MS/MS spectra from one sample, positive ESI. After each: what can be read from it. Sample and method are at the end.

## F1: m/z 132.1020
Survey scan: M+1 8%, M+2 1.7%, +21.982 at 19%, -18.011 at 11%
69.0703 4 C5H9+ (loss of CH5NO2)
86.0968 100 C5H12N+ (loss of CH2O2)
What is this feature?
Ion C6H14NO2+, likely [M+H]+ of C6H13NO2; structure open. Eluted at 89 s. Energy setting: 57.
Candidates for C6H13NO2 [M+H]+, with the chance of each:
  Leucine, CC(C)CC(N)C(=O)O 34%
  Norleucine, CCCCC(N)C(=O)O 13%
  none of these 53%

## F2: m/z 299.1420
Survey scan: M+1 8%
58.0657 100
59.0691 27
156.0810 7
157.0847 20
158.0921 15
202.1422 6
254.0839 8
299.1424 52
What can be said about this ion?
Fragments with one fitting formula: 58.0657 C3H8N+. Eluted at 90 s. Energy setting: 57.

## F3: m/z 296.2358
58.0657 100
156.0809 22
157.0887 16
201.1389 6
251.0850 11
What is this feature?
Fragments with one fitting formula: 156.0809 C11H10N+, 58.0657 C3H8N+. Eluted at 90 s. Energy setting: 57.

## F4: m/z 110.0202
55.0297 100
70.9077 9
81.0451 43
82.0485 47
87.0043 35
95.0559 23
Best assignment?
Likely magnesium adduct ion: MgC2H4N3O+. This scan alone may not settle the call. Eluted at 90 s. Energy setting: 57.

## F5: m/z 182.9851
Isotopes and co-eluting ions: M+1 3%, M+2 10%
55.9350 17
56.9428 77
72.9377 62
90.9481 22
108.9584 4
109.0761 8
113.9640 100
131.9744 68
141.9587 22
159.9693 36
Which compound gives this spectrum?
Likely inorganic or metal-containing ion. Eluted at 91 s. Energy setting: 57.

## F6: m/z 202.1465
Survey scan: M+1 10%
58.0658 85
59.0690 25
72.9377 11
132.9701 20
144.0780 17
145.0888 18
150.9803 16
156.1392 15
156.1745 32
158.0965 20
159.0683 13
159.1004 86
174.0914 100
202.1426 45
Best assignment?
Fragments with one fitting formula: 158.0965 C11H12N+, 156.1392 C9H18NO+. Eluted at 91 s. Energy setting: 57.

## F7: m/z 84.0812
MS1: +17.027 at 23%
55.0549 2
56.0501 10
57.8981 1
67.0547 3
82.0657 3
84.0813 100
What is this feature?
Precursor loses NH3 to 67.0547, C2H4 to 56.0501. Fragments with one fitting formula: 82.0657 C5H8N+, 67.0547 C5H7+, 56.0501 C3H6N+. Eluted at 92 s. Energy setting: 57.

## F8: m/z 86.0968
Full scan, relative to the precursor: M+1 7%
56.0284 6
56.0500 16 C3H6N+ (loss of C2H6)
57.0579 27
58.0658 8 C3H8N+ (loss of C2H4)
69.0340 18
69.0704 53 C5H9+ (loss of NH3)
86.0969 100 C5H12N+ precursor
Best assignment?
Ion C5H12N+, likely [M+H]+ of C5H11N; structure open. Eluted at 93 s. Energy setting: 57.
Candidates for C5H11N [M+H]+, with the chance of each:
  pentan-2-imine, CCCC(C)=N 15%
  Piperidine, C1CCNCC1 10%
  none of these 75%

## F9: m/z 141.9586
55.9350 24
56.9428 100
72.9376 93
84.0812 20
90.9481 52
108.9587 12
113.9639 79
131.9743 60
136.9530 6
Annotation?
Likely inorganic or metal-containing ion. Eluted at 93 s. Energy setting: 57.

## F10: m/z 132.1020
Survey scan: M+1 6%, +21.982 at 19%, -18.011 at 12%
69.0705 7 C5H9+ (loss of CH5NO2)
86.0969 100 C5H12N+ (loss of CH2O2)
What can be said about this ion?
Ion C6H14NO2+, likely [M+H]+ of C6H13NO2; structure open. Eluted at 94 s. Energy setting: 57.
Candidates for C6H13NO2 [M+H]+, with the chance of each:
  Leucine, CC(C)CC(N)C(=O)O 34%
  Isoleucine, CCC(C)C(N)C(=O)O 8%
  Norleucine, CCCCC(N)C(=O)O 3%
  none of these 55%

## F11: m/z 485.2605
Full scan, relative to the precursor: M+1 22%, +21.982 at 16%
56.0502 6 C3H6N+
84.0449 48 C4H6NO+
86.0970 50 C5H12N+
129.0662 5 C5H9N2O2+
132.1022 20 C6H14NO2+
197.1289 22 C10H17N2O2+
225.1242 5 C11H17N2O3+
243.1342 100 C11H19N2O4+
Best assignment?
Ion formula probably C22H37N4O8+. Eluted at 95 s. Energy setting: 57.

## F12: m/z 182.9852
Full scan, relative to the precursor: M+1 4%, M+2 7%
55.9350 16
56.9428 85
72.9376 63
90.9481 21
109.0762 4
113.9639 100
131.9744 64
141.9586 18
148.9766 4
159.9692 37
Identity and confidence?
Likely inorganic or metal-containing ion. Eluted at 95 s. Energy setting: 57.

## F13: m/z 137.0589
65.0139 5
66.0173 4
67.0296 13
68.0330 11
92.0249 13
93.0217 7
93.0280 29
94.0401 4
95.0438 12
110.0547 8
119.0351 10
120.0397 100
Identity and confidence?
Fragments with one fitting formula: 92.0249 C4H2N3+, 67.0296 C3H3N2+. The spectrum may be mixed. Eluted at 96 s. Energy setting: 57.

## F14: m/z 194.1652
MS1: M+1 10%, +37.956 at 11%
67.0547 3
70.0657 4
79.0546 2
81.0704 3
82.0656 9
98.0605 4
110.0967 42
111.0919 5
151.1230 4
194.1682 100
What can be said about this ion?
Formula candidates: C11H20N3+ (79% of fragment height). If right, neutral C11H19N3, [M+H]+. If C11H20N3+: assigned ions: 151.1230 C9H15N2+, 111.0919 C6H11N2+, 110.0967 C7H12N+, 82.0656 C5H8N+, 81.0704 C6H9+, 79.0546 C6H7+, 70.0657 C4H8N+, 67.0547 C5H7+. Eluted at 96 s. Energy setting: 57.

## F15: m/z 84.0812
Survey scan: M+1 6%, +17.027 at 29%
56.0501 27 C3H6N+ (loss of C2H4)
67.0548 4 C5H7+ (loss of NH3)
84.0812 100 C5H10N+ precursor
What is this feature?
Ion C5H10N+, likely [M+H]+ of C5H9N; structure open. Eluted at 97 s. Energy setting: 57.
Candidates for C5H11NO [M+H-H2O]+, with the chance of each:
  Prolinol, OCC1CCCN1 18%
  none of these 82%

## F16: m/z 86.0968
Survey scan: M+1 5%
56.0499 15 C3H6N+ (loss of C2H6)
57.0578 12
58.0657 7 C3H8N+ (loss of C2H4)
69.0339 14
69.0704 39 C5H9+ (loss of NH3)
86.0969 100 C5H12N+ precursor
What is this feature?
Ion C5H12N+, likely [M+H]+ of C5H11N; structure open. Eluted at 98 s. Energy setting: 57.
Candidates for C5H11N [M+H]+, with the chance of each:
  Piperidine, C1CCNCC1 39%
  3-methylbutan-1-imine, CC(C)CC=N 10%
  2-methylbutan-1-imine, CCC(C)C=N 4%
  none of these 47%

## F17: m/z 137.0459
55.0297 6 C2H3N2+ (loss of C3H2N2O)
65.0140 1 C3HN2+ (loss of C2H4N2O)
67.0297 4 C3H3N2+ (loss of C2H2N2O)
68.0330 2
82.0404 6 C3H4N3+ (loss of C2HNO)
92.0247 5 C4H2N3+ (loss of CH3NO)
93.0216 2
93.0279 6
94.0404 8 C4H4N3+ (loss of HNCO)
95.0437 2
110.0351 14 C4H4N3O+ (loss of HCN)
119.0355 13 C5H3N4+ (loss of H2O)
120.0395 19
137.0457 100 C5H5N4O+ precursor
Best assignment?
Ion C5H5N4O+, likely [M+H]+ of C5H4N4O; structure open. The spectrum may be mixed. Eluted at 99 s. Energy setting: 57.
Candidates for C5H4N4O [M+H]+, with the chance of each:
  Hypoxanthine, Oc1ncnc2nc[nH]c12 11%
  8H-purin-2-ol, Oc1ncc2c(n1)=NCN=2 3%
  none of these 86%

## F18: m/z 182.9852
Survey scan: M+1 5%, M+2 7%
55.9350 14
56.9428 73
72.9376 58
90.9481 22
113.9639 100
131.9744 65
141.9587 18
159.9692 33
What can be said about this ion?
Likely inorganic or metal-containing ion. Eluted at 100 s. Energy setting: 57.

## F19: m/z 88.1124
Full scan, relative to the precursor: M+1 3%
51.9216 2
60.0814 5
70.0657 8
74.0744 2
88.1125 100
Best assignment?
Ion formula C5H14N+; adduct and structure open. This scan alone may not settle the call. Eluted at 102 s. Energy setting: 57.

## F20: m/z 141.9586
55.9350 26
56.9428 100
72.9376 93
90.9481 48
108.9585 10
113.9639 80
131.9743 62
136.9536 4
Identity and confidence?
Likely inorganic or metal-containing ion. Eluted at 102 s. Energy setting: 57.

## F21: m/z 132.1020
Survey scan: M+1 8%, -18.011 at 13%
69.0704 6 C5H9+ (loss of CH5NO2)
86.0969 100 C5H12N+ (loss of CH2O2)
Identity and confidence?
Ion C6H14NO2+, likely [M+H]+ of C6H13NO2; structure open. Eluted at 103 s. Energy setting: 57.
Candidates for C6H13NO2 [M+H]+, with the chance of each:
  Norleucine, CCCCC(N)C(=O)O 30%
  Leucine, CC(C)CC(N)C(=O)O 11%
  Isoleucine, CCC(C)C(N)C(=O)O 3%
  none of these 56%

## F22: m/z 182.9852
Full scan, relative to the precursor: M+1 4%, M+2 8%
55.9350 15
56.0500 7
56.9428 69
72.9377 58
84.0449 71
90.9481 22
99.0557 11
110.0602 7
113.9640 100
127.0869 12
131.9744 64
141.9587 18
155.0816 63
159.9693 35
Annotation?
Likely inorganic or metal-containing ion. Eluted at 104 s. Energy setting: 57.

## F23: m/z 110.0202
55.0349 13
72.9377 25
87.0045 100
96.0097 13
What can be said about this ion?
Likely magnesium adduct ion: MgC2H4N3O+. This scan alone may not settle the call. Eluted at 106 s. Energy setting: 57.

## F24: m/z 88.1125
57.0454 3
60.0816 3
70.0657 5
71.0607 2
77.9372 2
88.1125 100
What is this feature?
Ion formula C5H14N+; adduct and structure open. This scan alone may not settle the call. Eluted at 106 s. Energy setting: 57.

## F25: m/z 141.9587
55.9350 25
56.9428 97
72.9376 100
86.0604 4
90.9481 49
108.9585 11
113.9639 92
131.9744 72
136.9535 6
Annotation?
Likely inorganic or metal-containing ion. Eluted at 107 s. Energy setting: 57.

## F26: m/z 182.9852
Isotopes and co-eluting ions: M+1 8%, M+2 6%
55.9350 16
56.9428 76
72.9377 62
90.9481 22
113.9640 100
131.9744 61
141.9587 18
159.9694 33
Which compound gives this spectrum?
Likely inorganic or metal-containing ion. Eluted at 109 s. Energy setting: 57.

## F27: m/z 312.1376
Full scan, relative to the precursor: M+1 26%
58.0657 100 C3H8N+
130.0652 8 C9H8N+
139.1230 13 C8H15N2+
144.0810 9 C10H10N+
145.0523 18 C9H7NO+•
146.0603 11 C9H8NO+
158.0603 15 C10H8NO+
172.0757 27 C11H10NO+
173.0838 13 C11H11NO+•
195.1127 15 C10H15N2O2+
217.1337 12 C13H17N2O+ (loss of CH5NO2S)
218.1413 11 C13H18N2O+•
267.0795 7
312.1378 98 C14H22N3O3S+ precursor
What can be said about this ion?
Ion C14H22N3O3S+, likely [M+H]+ of C14H21N3O3S; structure open. Class: Indoles and derivatives. Eluted at 110 s. Energy setting: 57.
Candidates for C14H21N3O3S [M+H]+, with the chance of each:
  CNS(=O)(=O)Cc1cc(O)c2[nH]cc(CCN(C)C)c2c1 (in silico) 9%
  CNS(=O)(=O)Cc1ccc2c(c1)c(CCN(C)C)cn2O 7%
  CNS(=O)(=O)Cc1ccc2[nH]cc(CCN(C)C)c2c1O (in silico) 5%
  CNS(=O)(=O)Cc1ccc2[nH]c(O)c(CCN(C)C)c2c1 3%
  none of these 76%

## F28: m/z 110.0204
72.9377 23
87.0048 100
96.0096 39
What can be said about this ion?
Likely magnesium adduct ion: MgC2H4N3O+. Eluted at 110 s. Energy setting: 57.

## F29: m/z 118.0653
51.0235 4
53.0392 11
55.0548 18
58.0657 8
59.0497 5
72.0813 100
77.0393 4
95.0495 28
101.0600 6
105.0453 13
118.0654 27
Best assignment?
Ion formula C8H8N+; adduct and structure open. This scan alone may not settle the call. Much of the strong signal is not assigned to this ion. The spectrum may be mixed. Eluted at 110 s. Energy setting: 57.

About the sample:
Mass spectrometer: Thermo Q Exactive HF hybrid Orbitrap
Preparation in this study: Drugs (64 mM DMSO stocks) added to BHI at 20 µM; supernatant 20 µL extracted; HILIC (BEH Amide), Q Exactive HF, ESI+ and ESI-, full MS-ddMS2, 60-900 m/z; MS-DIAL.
Sample: medium: Brain Heart Infusion; run type: medium control; dose: 20 µM; treatment: Sumatriptansuccinate; material: bacterial growth medium
Title: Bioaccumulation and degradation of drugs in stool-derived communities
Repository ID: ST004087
